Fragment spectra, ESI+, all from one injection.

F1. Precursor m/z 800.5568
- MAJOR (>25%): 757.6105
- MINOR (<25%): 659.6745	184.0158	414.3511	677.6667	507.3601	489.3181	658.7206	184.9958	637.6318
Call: Tentative composition C45H80NNaO7P+. This scan alone may not settle the call. Much of the strong signal is not assigned to this ion. It comes off at 3520 s.

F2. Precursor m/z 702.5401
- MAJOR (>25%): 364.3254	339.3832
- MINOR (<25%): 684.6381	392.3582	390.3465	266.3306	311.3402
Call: Tentative composition C39H77NO7P+. Likely class: Glycerophospholipids. This scan alone may not settle the call. It comes off at 3524 s.

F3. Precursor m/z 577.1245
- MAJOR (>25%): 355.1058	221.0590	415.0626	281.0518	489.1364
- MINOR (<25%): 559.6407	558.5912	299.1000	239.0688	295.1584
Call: Reads as siloxane background ion. This scan alone may not settle the call. It comes off at 3528 s.

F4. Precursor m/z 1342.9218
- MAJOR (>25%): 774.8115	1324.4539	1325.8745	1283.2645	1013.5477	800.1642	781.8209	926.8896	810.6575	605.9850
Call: Composition C84H130NO8P2+; not identified further. Another ion of the same compound would help confirm this. Much of the strong signal is not assigned to this ion. It comes off at 3531 s.

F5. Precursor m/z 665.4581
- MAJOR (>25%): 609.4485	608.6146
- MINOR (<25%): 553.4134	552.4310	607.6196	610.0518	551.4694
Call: Tentative composition C42H64O4P+. The selected precursor is its M+2 isotope peak. It comes off at 3531 s.

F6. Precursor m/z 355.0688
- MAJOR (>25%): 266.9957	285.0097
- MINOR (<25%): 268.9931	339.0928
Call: Reads as siloxane background ion. This scan alone may not settle the call. It comes off at 3532 s.

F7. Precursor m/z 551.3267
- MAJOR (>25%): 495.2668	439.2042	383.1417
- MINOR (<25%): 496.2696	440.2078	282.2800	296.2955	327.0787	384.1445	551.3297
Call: Tentatively bis(2,4-ditert-butylphenyl) phenyl phosphate, CC(C)(C)c1ccc(OP(=O)(Oc2ccccc2)Oc2ccc(C(C)(C)C)cc2C(C)(C)C)c(C(C)(C)C)c1 (C34H47O4P, [M+H]+). Likely class: Organic phosphoric acids and derivatives. It comes off at 3535 s.
Annotated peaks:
551.3297: C34H48O4P+ (precursor)
495.2668: C30H40O4P+ loss of C4H8
439.2042: C26H32O4P+
383.1417: C22H24O4P+
327.0787: C18H16O4P+
Ranked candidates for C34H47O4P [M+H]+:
bis(2,4-ditert-butylphenyl) phenyl phosphate, CC(C)(C)c1ccc(OP(=O)(Oc2ccccc2)Oc2ccc(C(C)(C)C)cc2C(C)(C)C)c(C(C)(C)C)c1 0.54
not listed 0.46

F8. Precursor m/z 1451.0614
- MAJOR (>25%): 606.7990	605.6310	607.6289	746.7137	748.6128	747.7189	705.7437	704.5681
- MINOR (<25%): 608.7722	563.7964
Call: Tentative composition C79H154NO17P2+. This scan alone may not settle the call. Much of the strong signal is not assigned to this ion. It comes off at 3538 s.

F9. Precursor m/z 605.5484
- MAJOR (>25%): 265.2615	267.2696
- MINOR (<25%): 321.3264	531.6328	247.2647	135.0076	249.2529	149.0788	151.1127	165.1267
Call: Composition C39H73O4+; not identified further. This scan alone may not settle the call. It comes off at 3540 s.

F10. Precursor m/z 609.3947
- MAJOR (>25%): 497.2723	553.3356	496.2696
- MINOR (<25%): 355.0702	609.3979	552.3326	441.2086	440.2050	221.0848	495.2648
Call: Tentative composition C38H56O4P+. The selected precursor is its M+2 isotope peak. It comes off at 3542 s.

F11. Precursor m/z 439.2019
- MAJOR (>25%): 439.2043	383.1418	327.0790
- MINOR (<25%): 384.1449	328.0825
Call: Ion C26H32O4P+, likely [M+H]+ of C26H31O4P; structure open. It comes off at 3546 s.
Annotated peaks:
439.2043: C26H32O4P+ (precursor)
383.1418: C22H24O4P+ loss of C4H8
327.0790: C18H16O4P+
Ranked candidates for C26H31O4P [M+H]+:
bis(4-tert-butylphenyl) phenyl phosphate, CC(C)(C)c1ccc(OP(=O)(Oc2ccccc2)Oc2ccc(C(C)(C)C)cc2)cc1 0.30
bis(2-tert-butylphenyl) phenyl phosphate, CC(C)(C)c1ccccc1OP(=O)(Oc1ccccc1)Oc1ccccc1C(C)(C)C 0.12
(2,4-ditert-butylphenyl) diphenyl phosphate, CC(C)(C)c1ccc(OP(=O)(Oc2ccccc2)Oc2ccccc2)c(C(C)(C)C)c1 0.03
not listed 0.55

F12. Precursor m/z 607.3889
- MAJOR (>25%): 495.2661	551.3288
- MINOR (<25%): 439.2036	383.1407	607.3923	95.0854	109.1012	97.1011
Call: Ion C38H56O4P+, likely [M+H]+ of C38H55O4P; structure open. Likely class: Organic phosphoric acids and derivatives. It comes off at 3547 s.
Annotated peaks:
607.3923: C38H56O4P+ (precursor)
551.3288: C34H48O4P+ loss of C4H8
495.2661: C30H40O4P+
439.2036: C26H32O4P+
Ranked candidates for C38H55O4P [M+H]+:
CC(C)(C)c1ccc(OP(=O)(Oc2ccc(C(C)(C)C)cc2C(C)(C)C)Oc2ccc(C(C)(C)C)cc2C(C)(C)C)cc1 (in silico) 0.16
(2-tert-butylphenyl) bis(2,4-ditert-butylphenyl) phosphate, CC(C)(C)c1ccc(OP(=O)(Oc2ccccc2C(C)(C)C)Oc2ccc(C(C)(C)C)cc2C(C)(C)C)c(C(C)(C)C)c1 0.04
not listed 0.80

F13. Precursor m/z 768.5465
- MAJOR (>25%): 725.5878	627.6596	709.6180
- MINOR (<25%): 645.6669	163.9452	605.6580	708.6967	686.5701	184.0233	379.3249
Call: Composition C41H80NNaO8P+; not identified further. This scan alone may not settle the call. Much of the strong signal is not assigned to this ion. It comes off at 3548 s.

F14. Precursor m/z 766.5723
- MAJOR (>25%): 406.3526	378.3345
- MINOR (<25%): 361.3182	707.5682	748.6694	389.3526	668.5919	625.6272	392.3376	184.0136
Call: Tentative composition C44H81NO7P+. It comes off at 3553 s.

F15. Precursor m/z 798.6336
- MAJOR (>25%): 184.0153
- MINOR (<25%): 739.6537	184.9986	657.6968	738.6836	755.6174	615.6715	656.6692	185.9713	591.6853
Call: Tentative composition C46H89NO7P+. This scan alone may not settle the call. It comes off at 3561 s.
Annotated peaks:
184.0153: C7H7NO3P+

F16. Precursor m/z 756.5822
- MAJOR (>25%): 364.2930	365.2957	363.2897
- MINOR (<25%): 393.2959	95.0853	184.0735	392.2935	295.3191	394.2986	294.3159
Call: Low-mass fragments fit 95.0853 C7H11+. No formula scored well. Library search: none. It comes off at 3564 s.

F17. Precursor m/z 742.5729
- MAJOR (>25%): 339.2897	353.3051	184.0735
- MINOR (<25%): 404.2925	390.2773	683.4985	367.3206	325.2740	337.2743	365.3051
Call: Tentative composition C42H81NO7P+. It comes off at 3565 s.
Annotated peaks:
683.4985: C39H72O7P+ loss of C3H9N
404.2925: C21H43NO4P+
390.2773: C20H41NO4P+
367.3206: C23H43O3+
365.3051: C23H41O3+
353.3051: C22H41O3+
339.2897: C21H39O3+
337.2743: C21H37O3+
325.2740: C20H37O3+
184.0735: C5H15NO4P+

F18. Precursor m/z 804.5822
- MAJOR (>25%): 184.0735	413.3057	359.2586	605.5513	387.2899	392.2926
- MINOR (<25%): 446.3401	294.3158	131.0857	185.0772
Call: Low-mass fragments fit 131.0857 C10H11+. No formula scored well. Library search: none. It comes off at 3571 s.

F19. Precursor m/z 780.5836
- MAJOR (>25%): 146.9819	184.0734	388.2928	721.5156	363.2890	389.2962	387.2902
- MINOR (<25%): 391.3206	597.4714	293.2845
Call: Tentative composition C45H83NO7P+. Likely class: Glycerophospholipids. This scan alone may not settle the call. It comes off at 3574 s.
Annotated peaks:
721.5156: C42H74O7P+ loss of C3H9N
391.3206: C25H43O3+
387.2902: C25H39O3+
363.2890: C23H39O3+
293.2845: C20H37O+
184.0734: C5H15NO4P+

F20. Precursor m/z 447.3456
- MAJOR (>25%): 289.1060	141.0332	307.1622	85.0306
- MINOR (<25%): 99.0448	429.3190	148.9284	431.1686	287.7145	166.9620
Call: Tentative composition C28H47O4+. This scan alone may not settle the call. Much of the strong signal is not assigned to this ion. It comes off at 3584 s.

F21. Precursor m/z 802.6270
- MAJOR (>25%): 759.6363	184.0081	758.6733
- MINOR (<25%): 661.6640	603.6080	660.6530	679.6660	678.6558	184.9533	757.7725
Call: Tentative composition C45H89NO8P+. This scan alone may not settle the call. Much of the strong signal is not assigned to this ion. It comes off at 3587 s.

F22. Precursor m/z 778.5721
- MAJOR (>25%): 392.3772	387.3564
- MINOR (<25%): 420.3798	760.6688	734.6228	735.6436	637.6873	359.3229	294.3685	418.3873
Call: Composition C45H81NO7P+; not identified further. This scan alone may not settle the call. Much of the strong signal is not assigned to this ion. It comes off at 3589 s.

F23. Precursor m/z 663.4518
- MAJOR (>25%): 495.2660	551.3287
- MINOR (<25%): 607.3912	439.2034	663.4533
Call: [M+H]+ of C42H63O4P; probably Tris(2,4-di-tert-butylphenyl)phosphate, CC(C)(C)c1ccc(OP(=O)(Oc2ccc(C(C)(C)C)cc2C(C)(C)C)Oc2ccc(C(C)(C)C)cc2C(C)(C)C)c(C(C)(C)C)c1 or a near isomer. Likely class: Organic phosphoric acids and derivatives. It comes off at 3589 s.
Annotated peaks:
663.4533: C42H64O4P+ (precursor)
607.3912: C38H56O4P+ loss of C4H8
551.3287: C34H48O4P+
495.2660: C30H40O4P+
439.2034: C26H32O4P+
Ranked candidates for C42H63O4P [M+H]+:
Tris(2,4-di-tert-butylphenyl)phosphate, CC(C)(C)c1ccc(OP(=O)(Oc2ccc(C(C)(C)C)cc2C(C)(C)C)Oc2ccc(C(C)(C)C)cc2C(C)(C)C)c(C(C)(C)C)c1 0.40
tris(3,5-ditert-butylphenyl) phosphate, CC(C)(C)c1cc(OP(=O)(Oc2cc(C(C)(C)C)cc(C(C)(C)C)c2)Oc2cc(C(C)(C)C)cc(C(C)(C)C)c2)cc(C(C)(C)C)c1 0.04
not listed 0.56

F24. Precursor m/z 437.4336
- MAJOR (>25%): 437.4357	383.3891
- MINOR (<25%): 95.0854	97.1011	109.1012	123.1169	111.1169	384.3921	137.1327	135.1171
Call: Tentative composition C29H57O2+. Another ion of the same compound would help confirm this. It comes off at 3590 s.
Annotated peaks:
437.4357: C29H57O2+ (precursor)
383.3891: C25H51O2+ loss of C4H6
137.1327: C10H17+
135.1171: C10H15+
123.1169: C9H15+
111.1169: C8H15+
109.1012: C8H13+
97.1011: C7H13+
95.0854: C7H11+

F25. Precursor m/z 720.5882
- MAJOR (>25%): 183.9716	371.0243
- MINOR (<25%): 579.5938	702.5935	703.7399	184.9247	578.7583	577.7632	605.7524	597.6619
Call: Tentative composition C40H83NO7P+. This scan alone may not settle the call. Much of the strong signal is not assigned to this ion. It comes off at 3593 s.

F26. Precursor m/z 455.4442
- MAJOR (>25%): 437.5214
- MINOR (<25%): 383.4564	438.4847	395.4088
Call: Tentative composition C29H59O3+. This scan alone may not settle the call. Much of the strong signal is not assigned to this ion. It comes off at 3596 s.

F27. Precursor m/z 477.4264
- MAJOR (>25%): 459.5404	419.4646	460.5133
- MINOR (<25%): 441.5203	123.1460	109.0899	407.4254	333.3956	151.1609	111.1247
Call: Tentative composition C29H58NaO3+. Another ion of the same compound would help confirm this. It comes off at 3597 s.

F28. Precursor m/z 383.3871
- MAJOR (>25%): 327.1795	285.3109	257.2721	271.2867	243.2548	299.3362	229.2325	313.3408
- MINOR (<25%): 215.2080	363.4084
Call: Tentative composition C25H51O2+. This scan alone may not settle the call. Much of the strong signal is not assigned to this ion. It comes off at 3598 s.

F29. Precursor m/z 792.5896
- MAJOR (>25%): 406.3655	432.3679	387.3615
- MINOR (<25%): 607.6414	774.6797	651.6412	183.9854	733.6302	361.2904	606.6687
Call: Tentative composition C46H83NO7P+. This scan alone may not settle the call. It comes off at 3603 s.

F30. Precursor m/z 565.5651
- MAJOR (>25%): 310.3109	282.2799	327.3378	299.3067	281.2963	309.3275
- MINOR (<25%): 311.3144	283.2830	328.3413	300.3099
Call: [M+H]+ of C36H72N2O2; probably N-[2-(hexadecanoylamino)ethyl]octadecanamide, CCCCCCCCCCCCCCCCCC(=O)NCCNC(=O)CCCCCCCCCCCCCCC or a near isomer. Likely class: Fatty Acyls. It comes off at 3616 s.
Annotated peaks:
327.3378: C20H43N2O+
310.3109: C20H40NO+
309.3275: C20H41N2+
299.3067: C18H39N2O+
282.2799: C18H36NO+
281.2963: C18H37N2+
Ranked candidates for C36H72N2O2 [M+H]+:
N-[2-(hexadecanoylamino)ethyl]octadecanamide, CCCCCCCCCCCCCCCCCC(=O)NCCNC(=O)CCCCCCCCCCCCCCC 0.73
not listed 0.27

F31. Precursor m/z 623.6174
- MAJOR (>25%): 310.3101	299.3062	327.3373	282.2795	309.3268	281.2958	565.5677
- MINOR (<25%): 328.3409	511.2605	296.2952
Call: Tentative composition C38H79N4O2+. This scan alone may not settle the call. It comes off at 3617 s.
Annotated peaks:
565.5677: C36H73N2O2+ loss of C2H6N2
327.3373: C20H43N2O+
310.3101: C20H40NO+
309.3268: C20H41N2+
299.3062: C18H39N2O+
296.2952: C19H38NO+
282.2795: C18H36NO+
281.2958: C18H37N2+
Ranked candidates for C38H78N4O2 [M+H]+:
CCCCCCCCCCCCCCCC(=O)NCCNCCNCCNC(=O)CCCCCCCCCCCCCCC 0.27
not listed 0.73

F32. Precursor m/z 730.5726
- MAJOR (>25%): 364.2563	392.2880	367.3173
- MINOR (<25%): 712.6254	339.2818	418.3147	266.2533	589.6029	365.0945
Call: Composition C41H81NO7P+; not identified further. This scan alone may not settle the call. Much of the strong signal is not assigned to this ion. It comes off at 3619 s.

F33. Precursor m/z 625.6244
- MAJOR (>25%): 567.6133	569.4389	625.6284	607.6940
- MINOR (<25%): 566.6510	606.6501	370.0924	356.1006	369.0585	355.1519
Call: Reads as inorganic or metal-containing ion. This scan alone may not settle the call. It comes off at 3629 s.

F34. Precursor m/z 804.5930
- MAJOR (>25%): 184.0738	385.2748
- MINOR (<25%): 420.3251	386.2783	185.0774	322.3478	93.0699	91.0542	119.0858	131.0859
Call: Low-mass fragments fit 131.0859 C10H11+, 119.0858 C9H11+, 93.0699 C7H9+, 91.0542 C7H7+. No formula scored well. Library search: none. It comes off at 3634 s.

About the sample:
Sample origin: Homo sapiens
Acquired on: LTQ Orbitrap Velos
Treatment: icMERS-CoV infection
Method: lipidomics, positive mode
Material: Calu-3 2B4 cells
Time: 12 hours
Title: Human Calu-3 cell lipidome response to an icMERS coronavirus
